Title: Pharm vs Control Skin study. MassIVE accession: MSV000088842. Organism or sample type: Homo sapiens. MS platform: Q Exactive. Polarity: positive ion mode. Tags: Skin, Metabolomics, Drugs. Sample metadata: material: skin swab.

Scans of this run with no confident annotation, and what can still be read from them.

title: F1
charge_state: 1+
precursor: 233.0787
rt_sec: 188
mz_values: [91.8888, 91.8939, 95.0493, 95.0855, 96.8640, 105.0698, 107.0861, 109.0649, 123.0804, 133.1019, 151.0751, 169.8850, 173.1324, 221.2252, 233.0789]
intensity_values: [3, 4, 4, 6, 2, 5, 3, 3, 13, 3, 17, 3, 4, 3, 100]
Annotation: Ion C11H14NaO4+, likely [M+Na]+ of C11H14O4; structure open.
Peak assignments: 95.0493 C6H7O+ loss of C5H7NaO3 | 95.0855 C7H11+ loss of C4H3NaO4 | 105.0698 C8H9+ loss of C3H5NaO4 | 107.0861 C8H11+ loss of C3H3NaO4 | 109.0649 C7H9O+ loss of C4H5NaO3 | 123.0804 C8H11O+ loss of C3H3NaO3 | 151.0751 C9H11O2+ loss of C2H3NaO2 | 233.0789 C11H14NaO4+ (precursor)
Structure candidates for C11H14O4 [M+Na]+, most likely first: COc1ccc(CCC(=O)O)cc1OC (36%) | COc1ccc(OC)c(CCC(=O)O)c1 (4%) | CC(=O)OC1C2CC3OC(=O)C(C2C)C31 (4%) | not listed (56%)

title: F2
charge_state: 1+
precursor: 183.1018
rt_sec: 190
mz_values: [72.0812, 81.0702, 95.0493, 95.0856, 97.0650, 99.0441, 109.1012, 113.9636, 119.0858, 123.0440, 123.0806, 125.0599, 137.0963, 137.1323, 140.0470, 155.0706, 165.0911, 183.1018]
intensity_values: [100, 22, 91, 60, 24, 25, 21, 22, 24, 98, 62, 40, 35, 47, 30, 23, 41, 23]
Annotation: Ion formula C10H15O3+; adduct and structure open.
Peak assignments: 81.0702 C6H9+ loss of C4H6O3 | 95.0493 C6H7O+ loss of C4H8O2 | 95.0856 C7H11+ loss of C3H4O3 | 97.0650 C6H9O+ loss of C4H6O2 | 99.0441 C5H7O2+ loss of C5H8O | 109.1012 C8H13+ loss of C2H2O3 | 119.0858 C9H11+ loss of CH2O2 + H2O | 123.0440 C7H7O2+ loss of C3H8O | 123.0806 C8H11O+ loss of C2H4O2 | 125.0599 C7H9O2+ loss of C3H6O | 137.0963 C9H13O+ loss of CH2O2 | 140.0470 C7H8O3+• | 155.0706 C8H11O3+ loss of C2H4 | 165.0911 C10H13O2+ loss of H2O | 183.1018 C10H15O3+ (precursor)

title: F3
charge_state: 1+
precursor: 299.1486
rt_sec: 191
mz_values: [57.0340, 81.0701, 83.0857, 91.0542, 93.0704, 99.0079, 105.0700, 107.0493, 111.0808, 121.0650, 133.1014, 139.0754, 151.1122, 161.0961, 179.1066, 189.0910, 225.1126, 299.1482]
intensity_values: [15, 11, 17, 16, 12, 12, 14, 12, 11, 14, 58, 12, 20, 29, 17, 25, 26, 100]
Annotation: Ion C15H23O6+, likely [M+H]+ of C15H22O6; structure open.
Peak assignments: 57.0340 C3H5O+ | 81.0701 C6H9+ | 83.0857 C6H11+ | 91.0542 C7H7+ | 93.0704 C7H9+ | 99.0079 C4H3O3+ | 105.0700 C8H9+ loss of C7H14O6 | 107.0493 C7H7O+ loss of C8H16O5 | 111.0808 C7H11O+ loss of C8H12O5 | 121.0650 C8H9O+ loss of C7H14O5 | 133.1014 C10H13+ loss of C5H10O6 | 139.0754 C8H11O2+ loss of C7H12O4 | 151.1122 C10H15O+ loss of C5H8O5 | 161.0961 C11H13O+ loss of C4H10O5 | 179.1066 C11H15O2+ loss of C4H8O4 | 189.0910 C12H13O2+ loss of C3H10O4 | 225.1126 C12H17O4+ loss of C3H6O2 | 299.1482 C15H23O6+ (precursor)

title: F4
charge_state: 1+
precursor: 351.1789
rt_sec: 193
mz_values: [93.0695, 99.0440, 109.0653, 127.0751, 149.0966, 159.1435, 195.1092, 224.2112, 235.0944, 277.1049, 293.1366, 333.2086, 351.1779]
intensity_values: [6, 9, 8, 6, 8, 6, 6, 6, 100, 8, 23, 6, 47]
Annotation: Ion C17H28NaO6+, likely [M+Na]+ of C17H28O6; structure open. A better scan would help confirm this.
Peak assignments: 93.0695 C7H9+ | 99.0440 C5H7O2+ | 109.0653 C7H9O+ | 127.0751 C7H11O2+ | 149.0966 C10H13O+ | 235.0944 C11H16NaO4+ loss of C6H12O2 | 277.1049 C13H18NaO5+ loss of C4H10O | 293.1366 C14H22NaO5+ loss of C3H6O | 351.1779 C17H28NaO6+ (precursor)

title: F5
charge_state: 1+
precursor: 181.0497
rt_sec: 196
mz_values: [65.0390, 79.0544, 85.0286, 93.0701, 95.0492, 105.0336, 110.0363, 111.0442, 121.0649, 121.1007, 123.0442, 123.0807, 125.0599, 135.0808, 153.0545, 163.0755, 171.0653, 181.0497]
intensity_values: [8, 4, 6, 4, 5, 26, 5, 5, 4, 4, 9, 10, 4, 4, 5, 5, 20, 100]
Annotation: [M+H-H2O]+ of C9H10O5; best candidate, uncertain: Syringic acid, COc1cc(C(=O)O)cc(OC)c1O.
Peak assignments: 65.0390 C5H5+ loss of C4H4O4 | 79.0544 C6H7+ loss of C3H2O4 | 85.0286 C4H5O2+ loss of C5H4O2 | 93.0701 C7H9+ loss of C2O4 | 95.0492 C6H7O+ loss of C3H2O3 | 105.0336 C7H5O+ loss of C2H4O3 | 110.0363 C6H6O2+• | 111.0442 C6H7O2+ loss of C3H2O2 | 123.0442 C7H7O2+ loss of C2H2O2 | 125.0599 C7H9O2+ loss of C2O2 | 153.0545 C8H9O3+ loss of CO | 181.0497 C9H9O4+ (precursor)
Structure candidates for C9H10O5 [M+H-H2O]+, most likely first: Syringic acid, COc1cc(C(=O)O)cc(OC)c1O (53%) | 3-Hydroxy-4,5-dimethoxybenzoic acid, COc1cc(C(=O)O)cc(O)c1OC (3%) | not listed (44%)

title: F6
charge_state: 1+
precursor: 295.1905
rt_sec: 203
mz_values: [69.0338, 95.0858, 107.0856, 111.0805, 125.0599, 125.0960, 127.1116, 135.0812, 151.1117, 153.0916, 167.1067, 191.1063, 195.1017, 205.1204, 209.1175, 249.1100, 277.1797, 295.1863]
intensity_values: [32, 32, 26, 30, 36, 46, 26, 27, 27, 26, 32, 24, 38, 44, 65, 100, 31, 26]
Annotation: Ion formula C17H27O4+; adduct and structure open.
Peak assignments: 69.0338 C4H5O+ | 95.0858 C7H11+ | 107.0856 C8H11+ loss of C9H16O4 | 111.0805 C7H11O+ loss of C10H16O3 | 125.0599 C7H9O2+ loss of C10H18O2 | 125.0960 C8H13O+ loss of C9H14O3 | 127.1116 C8H15O+ loss of C9H12O3 | 135.0812 C9H11O+ loss of C8H16O3 | 151.1117 C10H15O+ loss of C7H12O3 | 153.0916 C9H13O2+ loss of C8H14O2 | 167.1067 C10H15O2+ loss of C7H12O2 | 191.1063 C12H15O2+ loss of C5H12O2 | 195.1017 C11H15O3+ loss of C6H12O | 209.1175 C12H17O3+ loss of C5H10O | 277.1797 C17H25O3+ loss of H2O

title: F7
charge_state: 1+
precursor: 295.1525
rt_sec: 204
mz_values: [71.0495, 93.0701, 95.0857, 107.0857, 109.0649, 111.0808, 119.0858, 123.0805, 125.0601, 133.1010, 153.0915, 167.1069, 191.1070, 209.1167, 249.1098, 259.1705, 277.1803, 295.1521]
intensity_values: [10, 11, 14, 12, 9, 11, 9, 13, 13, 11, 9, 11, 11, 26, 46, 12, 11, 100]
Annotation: Ion formula probably C14H24NaO5+. This ion alone may not settle the call.
Peak assignments: 71.0495 C4H7O+ | 93.0701 C7H9+ | 95.0857 C7H11+ | 107.0857 C8H11+ loss of C6H13NaO5 | 109.0649 C7H9O+ loss of C7H15NaO4 | 111.0808 C7H11O+ loss of C7H13NaO4 | 119.0858 C9H11+ loss of C5H13NaO5 | 123.0805 C8H11O+ loss of C6H13NaO4 | 125.0601 C7H9O2+ loss of C7H15NaO3 | 133.1010 C10H13+ loss of C4H11NaO5 | 153.0915 C9H13O2+ loss of C5H11NaO3 | 167.1069 C10H15O2+ loss of C4H9NaO3 | 191.1070 C12H15O2+ loss of C2H9NaO3 | 209.1167 C12H17O3+ loss of C2H7NaO2 | 249.1098 C12H18NaO4+ loss of C2H6O | 295.1521 C14H24NaO5+ (precursor)

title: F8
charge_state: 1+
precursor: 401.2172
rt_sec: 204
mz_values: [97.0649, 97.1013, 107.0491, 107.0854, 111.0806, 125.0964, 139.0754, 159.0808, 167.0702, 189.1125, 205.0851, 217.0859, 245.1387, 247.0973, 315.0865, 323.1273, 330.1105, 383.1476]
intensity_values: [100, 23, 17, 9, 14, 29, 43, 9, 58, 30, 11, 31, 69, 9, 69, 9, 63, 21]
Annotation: Ion formula probably C20H33O8+. This spectrum alone may not be enough to confirm it.
Peak assignments: 97.0649 C6H9O+ | 97.1013 C7H13+ | 107.0491 C7H7O+ | 107.0854 C8H11+ | 111.0806 C7H11O+ | 125.0964 C8H13O+ | 139.0754 C8H11O2+ | 159.0808 C11H11O+ | 167.0702 C9H11O3+ | 189.1125 C9H17O4+ | 217.0859 C13H13O3+ loss of C7H20O5 | 245.1387 C12H21O5+ loss of C8H12O3

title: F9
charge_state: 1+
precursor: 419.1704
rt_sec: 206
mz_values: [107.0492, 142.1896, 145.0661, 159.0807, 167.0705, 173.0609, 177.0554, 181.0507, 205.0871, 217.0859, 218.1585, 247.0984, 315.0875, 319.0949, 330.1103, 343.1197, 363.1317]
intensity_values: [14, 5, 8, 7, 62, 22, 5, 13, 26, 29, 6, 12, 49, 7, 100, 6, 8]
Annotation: [M+H]+ of C22H26O8; best candidate, uncertain: syringaresinol, COc1cc(C2OCC3C(c4cc(OC)c(O)c(OC)c4)OCC23)cc(OC)c1O.
Peak assignments: 107.0492 C7H7O+ | 159.0807 C11H11O+ | 167.0705 C9H11O3+ | 173.0609 C11H9O2+ | 177.0554 C10H9O3+ | 181.0507 C9H9O4+ | 205.0871 C12H13O3+ | 217.0859 C13H13O3+ | 315.0875 C17H15O6+ loss of C5H12O2 | 330.1103 C18H18O6+•
Structure candidates for C22H26O8 [M+H]+, most likely first: syringaresinol, COc1cc(C2OCC3C(c4cc(OC)c(O)c(OC)c4)OCC23)cc(OC)c1O (55%) | not listed (45%)

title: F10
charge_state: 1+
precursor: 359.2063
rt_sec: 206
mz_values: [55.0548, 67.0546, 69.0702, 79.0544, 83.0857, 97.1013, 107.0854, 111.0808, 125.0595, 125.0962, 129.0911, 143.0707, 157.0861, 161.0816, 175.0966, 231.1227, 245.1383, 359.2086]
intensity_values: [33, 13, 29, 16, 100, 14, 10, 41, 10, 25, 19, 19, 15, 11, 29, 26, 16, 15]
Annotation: Ion formula probably C18H31O7+.
Peak assignments: 55.0548 C4H7+ | 67.0546 C5H7+ | 69.0702 C5H9+ | 79.0544 C6H7+ | 83.0857 C6H11+ | 97.1013 C7H13+ | 107.0854 C8H11+ | 111.0808 C7H11O+ | 125.0595 C7H9O2+ | 125.0962 C8H13O+ | 129.0911 C7H13O2+ | 143.0707 C7H11O3+ | 157.0861 C8H13O3+ | 161.0816 C7H13O4+ loss of C11H18O3 | 175.0966 C8H15O4+ loss of C10H16O3 | 231.1227 C11H19O5+ loss of C7H12O2 | 245.1383 C12H21O5+ loss of C6H10O2 | 359.2086 C18H31O7+ (precursor)
Structure candidates for C18H30O7 [M+H]+, most likely first: 9-[(8-carboxyoctanoyl)oxy]-9-oxononanoic acid, O=C(O)CCCCCCCC(=O)OC(=O)CCCCCCCC(=O)O (16%) | not listed (84%)

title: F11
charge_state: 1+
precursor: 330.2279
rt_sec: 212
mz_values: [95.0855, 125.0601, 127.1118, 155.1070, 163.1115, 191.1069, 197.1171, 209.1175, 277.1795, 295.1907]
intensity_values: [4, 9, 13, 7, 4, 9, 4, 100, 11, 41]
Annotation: Ion C17H32NO5+, likely [M+NH4]+ of C17H28O5; structure open. Much of the strong signal is not assigned to this ion.

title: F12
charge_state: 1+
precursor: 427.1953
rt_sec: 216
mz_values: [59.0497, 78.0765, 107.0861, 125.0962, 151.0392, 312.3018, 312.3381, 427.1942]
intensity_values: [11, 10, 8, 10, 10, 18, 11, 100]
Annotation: Ion formula probably C19H32NaO9+. This ion alone may not settle the call.

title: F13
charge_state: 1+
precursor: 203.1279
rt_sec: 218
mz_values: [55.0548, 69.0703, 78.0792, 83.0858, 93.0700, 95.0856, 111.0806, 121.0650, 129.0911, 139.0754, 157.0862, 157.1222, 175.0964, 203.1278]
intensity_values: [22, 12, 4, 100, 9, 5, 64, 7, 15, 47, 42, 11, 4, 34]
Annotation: [M+H]+ of C10H18O4; best candidate, uncertain: 8-ethoxy-8-oxooctanoic acid, CCOC(=O)CCCCCCC(=O)O. Class: Fatty Acyls.
Peak assignments: 55.0548 C4H7+ loss of C6H12O4 | 69.0703 C5H9+ loss of C5H10O4 | 83.0858 C6H11+ loss of C4H8O4 | 93.0700 C7H9+ loss of C3H10O4 | 95.0856 C7H11+ loss of C3H8O4 | 111.0806 C7H11O+ loss of C3H8O3 | 121.0650 C8H9O+ loss of C2H10O3 | 129.0911 C7H13O2+ loss of C3H6O2 | 139.0754 C8H11O2+ loss of C2H8O2 | 157.0862 C8H13O3+ loss of C2H6O | 157.1222 C9H17O2+ loss of CH2O2 | 175.0964 C8H15O4+ loss of C2H4 | 203.1278 C10H19O4+ (precursor)
Structure candidates for C10H18O4 [M+H]+, most likely first: 8-ethoxy-8-oxooctanoic acid, CCOC(=O)CCCCCCC(=O)O (69%) | Sebacic acid, O=C(O)CCCCCCCCC(=O)O (4%) | not listed (27%)

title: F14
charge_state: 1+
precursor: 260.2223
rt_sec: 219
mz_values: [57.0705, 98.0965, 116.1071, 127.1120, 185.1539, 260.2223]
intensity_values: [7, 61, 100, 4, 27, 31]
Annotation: [M+H]+ of C14H29NO3; best candidate, uncertain: N,N-bis(2-hydroxypropyl)octanamide, CCCCCCCC(=O)N(CC(C)O)CC(C)O. Class: Fatty Acyls.
Peak assignments: 57.0705 C4H9+ | 98.0965 C6H12N+ loss of C8H18O3 | 116.1071 C6H14NO+ loss of C8H16O2 | 127.1120 C8H15O+ loss of C6H15NO2 | 185.1539 C11H21O2+ loss of C3H9NO | 260.2223 C14H30NO3+ (precursor)
Structure candidates for C14H29NO3 [M+H]+, most likely first: N,N-bis(2-hydroxypropyl)octanamide, CCCCCCCC(=O)N(CC(C)O)CC(C)O (60%) | not listed (40%)

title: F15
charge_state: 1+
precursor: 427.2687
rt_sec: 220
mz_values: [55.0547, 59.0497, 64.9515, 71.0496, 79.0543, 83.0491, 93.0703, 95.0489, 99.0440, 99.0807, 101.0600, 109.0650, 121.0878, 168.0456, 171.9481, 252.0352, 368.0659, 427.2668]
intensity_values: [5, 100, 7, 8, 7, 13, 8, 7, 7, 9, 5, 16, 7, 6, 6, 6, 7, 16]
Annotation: Candidate ion formulas, none certain: C23H39O7+ (72% of fragment height). Under C23H39O7+: assigned ions: 109.0650 C7H9O+, 101.0600 C5H9O2+, 99.0807 C6H11O+, 99.0440 C5H7O2+, 95.0489 C6H7O+, 93.0703 C7H9+, 83.0491 C5H7O+, 79.0543 C6H7+, 71.0496 C4H7O+, 59.0497 C3H7O+, 55.0547 C4H7+.

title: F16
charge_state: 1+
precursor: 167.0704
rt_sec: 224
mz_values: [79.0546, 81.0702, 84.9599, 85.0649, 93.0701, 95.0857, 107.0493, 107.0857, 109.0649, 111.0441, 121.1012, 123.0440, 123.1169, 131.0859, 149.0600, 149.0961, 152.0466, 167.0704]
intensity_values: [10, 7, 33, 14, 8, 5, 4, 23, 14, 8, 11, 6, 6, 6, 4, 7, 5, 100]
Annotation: Ion C9H11O3+, likely [M+H]+ of C9H10O3; structure open.
Peak assignments: 79.0546 C6H7+ loss of C3H4O3 | 81.0702 C6H9+ loss of C3H2O3 | 85.0649 C5H9O+ loss of C4H2O2 | 93.0701 C7H9+ loss of C2H2O3 | 95.0857 C7H11+ loss of C2O3 | 107.0493 C7H7O+ loss of C2H4O2 | 109.0649 C7H9O+ loss of C2H2O2 | 111.0441 C6H7O2+ loss of C3H4O | 123.0440 C7H7O2+ loss of C2H4O | 149.0600 C9H9O2+ loss of H2O | 152.0466 C8H8O3+• | 167.0704 C9H11O3+ (precursor)

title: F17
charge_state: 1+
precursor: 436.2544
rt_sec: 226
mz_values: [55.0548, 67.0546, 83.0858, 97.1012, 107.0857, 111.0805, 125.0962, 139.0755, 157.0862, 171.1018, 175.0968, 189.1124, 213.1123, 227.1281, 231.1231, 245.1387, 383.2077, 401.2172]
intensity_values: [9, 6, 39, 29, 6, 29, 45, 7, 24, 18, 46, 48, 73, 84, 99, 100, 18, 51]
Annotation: Ion formula probably C20H38NO9+.
Peak assignments: 55.0548 C4H7+ | 67.0546 C5H7+ | 83.0858 C6H11+ | 97.1012 C7H13+ | 107.0857 C8H11+ | 111.0805 C7H11O+ | 125.0962 C8H13O+ | 139.0755 C8H11O2+ | 157.0862 C8H13O3+ | 171.1018 C9H15O3+ | 175.0968 C8H15O4+ | 189.1124 C9H17O4+ | 213.1123 C11H17O4+ | 227.1281 C12H19O4+ | 231.1231 C11H19O5+ | 245.1387 C12H21O5+ loss of C8H17NO4 | 383.2077 C20H31O7+ loss of 2 H2O + NH3 | 401.2172 C20H33O8+ loss of H2O + NH3

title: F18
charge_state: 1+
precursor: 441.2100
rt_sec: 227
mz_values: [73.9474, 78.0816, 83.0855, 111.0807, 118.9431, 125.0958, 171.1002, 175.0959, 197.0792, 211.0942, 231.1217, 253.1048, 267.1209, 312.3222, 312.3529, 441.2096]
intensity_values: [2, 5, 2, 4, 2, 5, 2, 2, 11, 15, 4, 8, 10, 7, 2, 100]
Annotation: Ion formula probably C20H34NaO9+.
Peak assignments: 83.0855 C6H11+ | 111.0807 C7H11O+ | 125.0958 C8H13O+ | 171.1002 C7H16NaO3+ | 175.0959 C8H15O4+ | 197.0792 C8H14NaO4+ | 211.0942 C9H16NaO4+ | 253.1048 C11H18NaO5+ loss of C9H16O4 | 267.1209 C12H20NaO5+ loss of C8H14O4 | 441.2096 C20H34NaO9+ (precursor)

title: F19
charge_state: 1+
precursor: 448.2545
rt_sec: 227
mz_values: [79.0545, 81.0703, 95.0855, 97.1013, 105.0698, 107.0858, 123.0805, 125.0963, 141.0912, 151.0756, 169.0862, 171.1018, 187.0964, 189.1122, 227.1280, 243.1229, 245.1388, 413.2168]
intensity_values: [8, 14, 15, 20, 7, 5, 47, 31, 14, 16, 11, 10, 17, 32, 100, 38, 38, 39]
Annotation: Ion formula probably C21H38NO9+.
Peak assignments: 79.0545 C6H7+ | 81.0703 C6H9+ | 95.0855 C7H11+ | 97.1013 C7H13+ | 105.0698 C8H9+ | 107.0858 C8H11+ | 123.0805 C8H11O+ | 125.0963 C8H13O+ | 141.0912 C8H13O2+ | 151.0756 C9H11O2+ | 169.0862 C9H13O3+ | 171.1018 C9H15O3+ | 187.0964 C9H15O4+ | 189.1122 C9H17O4+ | 227.1280 C12H19O4+ | 243.1229 C12H19O5+ | 245.1388 C12H21O5+ | 413.2168 C21H33O8+ loss of H2O + NH3

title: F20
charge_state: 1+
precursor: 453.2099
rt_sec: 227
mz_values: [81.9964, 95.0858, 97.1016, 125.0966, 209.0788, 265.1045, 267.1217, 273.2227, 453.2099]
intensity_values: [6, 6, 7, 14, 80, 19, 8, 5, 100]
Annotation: Ion C21H34NaO9+, likely [M+Na]+ of C21H34O9; structure open.
Peak assignments: 95.0858 C7H11+ | 97.1016 C7H13+ | 125.0966 C8H13O+ | 209.0788 C9H14NaO4+ | 265.1045 C12H18NaO5+ loss of C9H16O4 | 453.2099 C21H34NaO9+ (precursor)

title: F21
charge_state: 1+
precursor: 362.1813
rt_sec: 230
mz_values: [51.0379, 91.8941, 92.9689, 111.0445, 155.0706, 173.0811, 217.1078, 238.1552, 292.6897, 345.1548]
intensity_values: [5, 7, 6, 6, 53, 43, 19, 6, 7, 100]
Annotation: [M+NH4]+ of C16H24O8; best candidate, uncertain: 1,4,11,14-tetraoxacycloicosane-5,10,15,20-tetrone, O=C1CCCCC(=O)OCCOC(=O)CCCCC(=O)OCCO1.
Peak assignments: 111.0445 C6H7O2+ | 155.0706 C8H11O3+ | 173.0811 C8H13O4+ loss of C8H15NO4 | 217.1078 C10H17O5+ loss of C6H11NO3 | 345.1548 C16H25O8+ loss of NH3
Structure candidates for C16H24O8 [M+NH4]+, most likely first: 1,4,11,14-tetraoxacycloicosane-5,10,15,20-tetrone, O=C1CCCCC(=O)OCCOC(=O)CCCCC(=O)OCCO1 (53%) | 1,6,11,16-tetraoxacycloicosane-2,5,12,15-tetrone, O=C1CCC(=O)OCCCCOC(=O)CCC(=O)OCCCCO1 (3%) | not listed (44%)

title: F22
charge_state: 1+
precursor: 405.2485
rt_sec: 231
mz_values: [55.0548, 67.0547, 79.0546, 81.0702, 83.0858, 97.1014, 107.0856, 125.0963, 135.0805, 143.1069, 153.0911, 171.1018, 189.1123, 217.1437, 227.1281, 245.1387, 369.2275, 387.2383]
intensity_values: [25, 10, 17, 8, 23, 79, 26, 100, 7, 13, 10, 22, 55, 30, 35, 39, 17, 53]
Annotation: Ion formula probably C20H37O8+.
Peak assignments: 55.0548 C4H7+ | 67.0547 C5H7+ | 79.0546 C6H7+ | 81.0702 C6H9+ | 83.0858 C6H11+ | 97.1014 C7H13+ | 107.0856 C8H11+ | 125.0963 C8H13O+ | 135.0805 C9H11O+ | 143.1069 C8H15O2+ | 153.0911 C9H13O2+ | 171.1018 C9H15O3+ | 189.1123 C9H17O4+ | 217.1437 C11H21O4+ loss of C9H16O4 | 227.1281 C12H19O4+ loss of C8H18O4 | 245.1387 C12H21O5+ loss of C8H16O3 | 369.2275 C20H33O6+ loss of 2 H2O | 387.2383 C20H35O7+ loss of H2O

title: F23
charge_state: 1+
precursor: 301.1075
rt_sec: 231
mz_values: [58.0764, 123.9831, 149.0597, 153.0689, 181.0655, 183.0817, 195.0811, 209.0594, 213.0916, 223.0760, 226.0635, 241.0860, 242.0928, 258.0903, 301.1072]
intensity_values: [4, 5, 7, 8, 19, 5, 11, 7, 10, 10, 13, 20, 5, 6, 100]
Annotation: Ion C17H17O5+, likely [M+H]+ of C17H16O5; structure open.
Peak assignments: 149.0597 C9H9O2+ loss of C8H8O3 | 181.0655 C13H9O+ loss of C4H8O4 | 183.0817 C13H11O+ loss of C4H6O4 | 195.0811 C14H11O+ loss of C3H6O4 | 209.0594 C14H9O2+ loss of C3H8O3 | 213.0916 C14H13O2+ loss of C3H4O3 | 223.0760 C15H11O2+ loss of C2H6O3 | 226.0635 C14H10O3+• | 241.0860 C15H13O3+ loss of C2H4O2 | 301.1072 C17H17O5+ (precursor)
Structure candidates for C17H16O5 [M+H]+, most likely first: COc1cc(C=Cc2cc(C=O)c(O)c(OC)c2)ccc1O (10%) | not listed (90%)

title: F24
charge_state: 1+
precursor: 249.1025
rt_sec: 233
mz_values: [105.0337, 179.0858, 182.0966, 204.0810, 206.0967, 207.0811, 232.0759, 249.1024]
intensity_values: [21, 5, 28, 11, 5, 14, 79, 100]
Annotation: [M+H]+ of C16H12N2O; best candidate, uncertain: 2-cyano-3,3-diphenylprop-2-enamide, N#CC(C(N)=O)=C(c1ccccc1)c1ccccc1.
Peak assignments: 105.0337 C7H5O+ loss of C9H8N2 | 179.0858 C14H11+ loss of C2H2N2O | 182.0966 C13H12N+ loss of C3HNO | 204.0810 C15H10N+ loss of CH3NO | 206.0967 C15H12N+ loss of HNCO | 207.0811 C15H11O+ loss of CH2N2 | 232.0759 C16H10NO+ loss of NH3 | 249.1024 C16H13N2O+ (precursor)
Structure candidates for C16H12N2O [M+H]+, most likely first: 2-cyano-3,3-diphenylprop-2-enamide, N#CC(C(N)=O)=C(c1ccccc1)c1ccccc1 (52%) | 5-imino-3,4-diphenylpyrrol-2-one, N=C1NC(=O)C(c2ccccc2)=C1c1ccccc1 (3%) | not listed (45%)

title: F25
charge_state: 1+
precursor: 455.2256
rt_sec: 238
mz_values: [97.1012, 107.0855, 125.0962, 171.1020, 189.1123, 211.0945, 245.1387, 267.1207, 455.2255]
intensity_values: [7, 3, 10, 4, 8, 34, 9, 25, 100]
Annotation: Ion formula probably C21H36NaO9+.
Peak assignments: 97.1012 C7H13+ | 107.0855 C8H11+ | 125.0962 C8H13O+ | 171.1020 C9H15O3+ | 189.1123 C9H17O4+ | 211.0945 C9H16NaO4+ | 245.1387 C12H21O5+ | 267.1207 C12H20NaO5+ loss of C9H16O4 | 455.2255 C21H36NaO9+ (precursor)
